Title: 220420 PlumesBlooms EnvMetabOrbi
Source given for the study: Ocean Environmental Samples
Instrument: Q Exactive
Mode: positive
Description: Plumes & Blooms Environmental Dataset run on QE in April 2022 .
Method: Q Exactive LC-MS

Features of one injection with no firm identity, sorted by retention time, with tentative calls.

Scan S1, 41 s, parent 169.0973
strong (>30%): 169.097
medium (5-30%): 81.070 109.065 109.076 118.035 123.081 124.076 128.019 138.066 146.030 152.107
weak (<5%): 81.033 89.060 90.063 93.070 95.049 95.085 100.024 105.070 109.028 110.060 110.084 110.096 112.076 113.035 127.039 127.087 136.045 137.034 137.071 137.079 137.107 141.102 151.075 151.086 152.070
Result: C8H13N2O2+; most likely C8H12N2O2 as [M+H]+. No structure assigned.

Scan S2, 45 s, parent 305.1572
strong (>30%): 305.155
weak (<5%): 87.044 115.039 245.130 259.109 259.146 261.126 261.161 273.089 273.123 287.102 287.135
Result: Low-mass fragments fit 87.044 C4H7O2+.

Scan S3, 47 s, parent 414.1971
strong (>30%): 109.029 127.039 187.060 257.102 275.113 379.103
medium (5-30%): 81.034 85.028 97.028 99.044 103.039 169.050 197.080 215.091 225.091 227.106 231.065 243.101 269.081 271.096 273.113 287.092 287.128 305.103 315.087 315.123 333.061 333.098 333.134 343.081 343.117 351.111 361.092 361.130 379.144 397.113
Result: C16H32NO11+; most likely C16H28O11 as [M+NH4]+. No structure assigned.

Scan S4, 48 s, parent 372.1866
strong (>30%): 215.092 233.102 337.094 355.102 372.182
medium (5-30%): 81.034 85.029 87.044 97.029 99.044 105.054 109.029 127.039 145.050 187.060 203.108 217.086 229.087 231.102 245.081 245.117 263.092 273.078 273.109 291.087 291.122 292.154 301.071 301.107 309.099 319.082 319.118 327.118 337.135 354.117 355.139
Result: C14H30NO10+; most likely C14H26O10 as [M+NH4]+. No structure assigned. Some main peaks are unassigned, so the spectrum may be mixed.

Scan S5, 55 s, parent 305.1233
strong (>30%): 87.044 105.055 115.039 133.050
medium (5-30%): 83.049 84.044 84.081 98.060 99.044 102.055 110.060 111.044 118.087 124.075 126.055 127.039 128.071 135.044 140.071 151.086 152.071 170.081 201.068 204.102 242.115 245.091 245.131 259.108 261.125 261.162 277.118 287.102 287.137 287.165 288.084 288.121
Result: Low-mass fragments fit 170.081 C8H12NO3+, 152.071 C8H10NO2+, 151.086 C8H11N2O+, 140.071 C7H10NO2+, 133.050 C5H9O4+, 128.071 C6H10NO2+, 127.039 C6H7O3+, 126.055 C6H8NO2+, 118.087 C5H12NO2+, 115.039 C5H7O3+, 111.044 C6H7O2+, 110.060 C6H8NO+, 105.055 C4H9O3+, 102.055 C4H8NO2+, 99.044 C5H7O2+, 98.060 C5H8NO+, 87.044 C4H7O2+, 84.081 C5H10N+, 84.044 C4H6NO+, 83.049 C5H7O+.

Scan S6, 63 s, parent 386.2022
strong (>30%): 109.029 [C6H5O2+] 127.039 [C6H7O3+] 187.060 [C8H11O5+ (loss of C7H21NO5)] 229.071 247.081
medium (5-30%): 81.034 [C5H5O+] 85.029 [C4H5O2+] 97.029 [C5H5O2+] 99.044 [C5H7O2+] 169.050 [C8H9O4+] 201.075 [C9H13O5+ (loss of C6H19NO5)] 287.092 305.104 333.098 351.111 369.086 369.127 386.206 [C15H32NO10+ precursor]
weak (<5%): 87.044 [C4H7O2+] 115.039 139.039 [C7H7O3+] 145.050 [C6H9O4+] 241.086 259.099 305.067 315.087 323.078 323.117 333.134 351.071 368.100
Result: Tentative composition C15H32NO10+. (p = 0.56)

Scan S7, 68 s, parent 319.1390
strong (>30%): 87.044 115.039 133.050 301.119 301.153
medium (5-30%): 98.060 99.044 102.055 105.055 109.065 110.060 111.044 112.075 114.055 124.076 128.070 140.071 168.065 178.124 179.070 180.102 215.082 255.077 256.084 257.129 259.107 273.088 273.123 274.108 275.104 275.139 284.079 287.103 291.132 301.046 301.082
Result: Low-mass fragments fit 168.065 C8H10NO3+, 140.071 C7H10NO2+, 133.050 C5H9O4+, 124.076 C7H10NO+, 115.039 C5H7O3+, 114.055 C5H8NO2+, 112.075 C6H10NO+, 111.044 C6H7O2+, 110.060 C6H8NO+, 109.065 C7H9O+, 105.055 C4H9O3+, 102.055 C4H8NO2+, 99.044 C5H7O2+, 98.060 C5H8NO+, 87.044 C4H7O2+.

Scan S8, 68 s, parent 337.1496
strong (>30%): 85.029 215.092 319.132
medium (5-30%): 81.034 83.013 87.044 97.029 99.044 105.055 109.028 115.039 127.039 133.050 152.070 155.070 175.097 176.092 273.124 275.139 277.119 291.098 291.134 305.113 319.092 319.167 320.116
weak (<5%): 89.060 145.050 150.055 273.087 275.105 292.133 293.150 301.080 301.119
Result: Low-mass fragments fit 155.070 C8H11O3+, 152.070 C8H10NO2+, 133.050 C5H9O4+, 127.039 C6H7O3+, 115.039 C5H7O3+, 109.028 C6H5O2+, 105.055 C4H9O3+, 99.044 C5H7O2+, 97.029 C5H5O2+, 87.044 C4H7O2+, 85.029 C4H5O2+, 83.013 C4H3O2+, 81.034 C5H5O+.

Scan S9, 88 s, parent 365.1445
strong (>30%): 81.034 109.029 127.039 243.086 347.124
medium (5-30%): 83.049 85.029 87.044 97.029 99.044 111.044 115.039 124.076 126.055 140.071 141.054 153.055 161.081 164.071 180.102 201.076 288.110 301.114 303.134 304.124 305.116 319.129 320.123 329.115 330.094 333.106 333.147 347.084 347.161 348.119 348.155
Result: Losses from the precursor: NH3 to 348.119, CH3NO to 320.123. Low-mass fragments fit 161.081 C7H13O4+, 153.055 C8H9O3+, 140.071 C7H10NO2+, 127.039 C6H7O3+, 126.055 C6H8NO2+, 124.076 C7H10NO+, 115.039 C5H7O3+, 111.044 C6H7O2+, 109.029 C6H5O2+, 99.044 C5H7O2+, 97.029 C5H5O2+, 87.044 C4H7O2+, 85.029 C4H5O2+, 83.049 C5H7O+, 81.034 C5H5O+.

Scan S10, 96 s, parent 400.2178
strong (>30%): 109.029 [C6H5O2+] 127.039 [C6H7O3+] 243.087 261.097
medium (5-30%): 81.034 [C5H5O+] 85.029 [C4H5O2+] 97.029 [C5H5O2+] 99.044 [C5H7O2+] 103.039 [C4H7O3+] 169.050 [C8H9O4+] 183.065 [C9H11O4+] 187.060 [C8H11O5+] 201.076 [C9H13O5+ (loss of C7H21NO5)] 365.143
weak (<5%): 115.039 213.075 [C10H13O5+ (loss of C6H21NO5)]
Result: Tentative composition C16H34NO10+. (p = 0.52)

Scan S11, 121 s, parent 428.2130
strong (>30%): 109.029 [C6H5O2+] 127.039 [C6H7O3+]
medium (5-30%): 81.034 [C5H5O+] 85.029 [C4H5O2+] 97.029 [C5H5O2+] 99.044 [C5H7O2+] 169.050 [C8H9O4+] 187.060 [C8H11O5+] 229.070 [C10H13O6+ (loss of C7H21NO5)] 243.087 261.097 283.098 285.113 289.092 301.108 311.091 329.102 329.139 347.077 347.114 357.098 364.104 365.085 365.126 375.070 375.109 393.082 393.123 411.138 428.213 [C17H34NO11+ precursor]
weak (<5%): 139.039 [C7H7O3+] 183.065 [C9H11O4+] 255.102 287.093 319.119 410.105
Result: C17H34NO11+; most likely C17H30O11 as [M+NH4]+. No structure assigned. (p = 0.88)

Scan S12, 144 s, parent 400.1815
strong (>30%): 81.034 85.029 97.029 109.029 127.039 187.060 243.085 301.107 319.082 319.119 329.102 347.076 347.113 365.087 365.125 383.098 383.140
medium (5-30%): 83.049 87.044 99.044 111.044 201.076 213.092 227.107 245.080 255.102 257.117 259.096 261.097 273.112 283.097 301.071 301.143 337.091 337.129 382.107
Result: Ion formula C15H30NO11+; adduct and structure open. This scan alone may not settle the call. Some main peaks are unassigned, so the spectrum may be mixed.

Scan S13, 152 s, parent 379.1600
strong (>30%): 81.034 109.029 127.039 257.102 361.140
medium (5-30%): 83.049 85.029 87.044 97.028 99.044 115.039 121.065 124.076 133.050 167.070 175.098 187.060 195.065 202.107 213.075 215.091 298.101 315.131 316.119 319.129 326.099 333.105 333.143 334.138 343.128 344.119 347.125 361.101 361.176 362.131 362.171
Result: Ranked ion formulas (unconfirmed): C16H27O10+, score 0.69. If C16H27O10+: assigned ions: 257.102 C12H17O6+, 215.091 C10H15O5+, 195.065 C10H11O4+, 187.060 C8H11O5+, 167.070 C9H11O3+, 133.050 C5H9O4+, 127.039 C6H7O3+, 121.065 C8H9O+, 115.039 C5H7O3+, 109.029 C6H5O2+, 99.044 C5H7O2+, 97.028 C5H5O2+, 87.044 C4H7O2+, 85.029 C4H5O2+, 83.049 C5H7O+, 81.034 C5H5O+.

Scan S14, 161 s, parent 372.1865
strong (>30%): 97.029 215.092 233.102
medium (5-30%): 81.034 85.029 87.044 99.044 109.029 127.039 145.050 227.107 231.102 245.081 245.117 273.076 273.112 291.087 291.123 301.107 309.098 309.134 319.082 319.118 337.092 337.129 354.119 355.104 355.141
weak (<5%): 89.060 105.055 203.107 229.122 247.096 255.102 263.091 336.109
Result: C14H30NO10+; most likely C14H26O10 as [M+NH4]+. No structure assigned. Some main peaks are unassigned, so the spectrum may be mixed.

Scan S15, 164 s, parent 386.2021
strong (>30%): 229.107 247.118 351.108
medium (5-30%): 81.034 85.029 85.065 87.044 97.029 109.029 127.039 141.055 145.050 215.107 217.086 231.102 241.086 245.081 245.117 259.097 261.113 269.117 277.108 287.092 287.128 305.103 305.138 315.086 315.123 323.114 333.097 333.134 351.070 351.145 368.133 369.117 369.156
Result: Low-mass fragments fit 145.050 C6H9O4+, 141.055 C7H9O3+, 127.039 C6H7O3+, 109.029 C6H5O2+, 97.029 C5H5O2+, 87.044 C4H7O2+, 85.065 C5H9O+, 85.029 C4H5O2+, 81.034 C5H5O+.
